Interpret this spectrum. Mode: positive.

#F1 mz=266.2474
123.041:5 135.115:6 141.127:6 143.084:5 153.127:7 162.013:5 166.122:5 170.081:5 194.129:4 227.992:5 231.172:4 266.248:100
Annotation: Main product ions: 166.122 C10H16NO+, 153.127 C10H17O+, 141.127 C9H17O+. The ion is C17H32NO+. RT = 273 s

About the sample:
Sample origin: Homo sapiens
Mass spectrometer: maXis
Clinical group: healthy
Method: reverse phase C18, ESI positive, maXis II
Material: feces
Extract: methanol-water (1:1)
Study: twin study
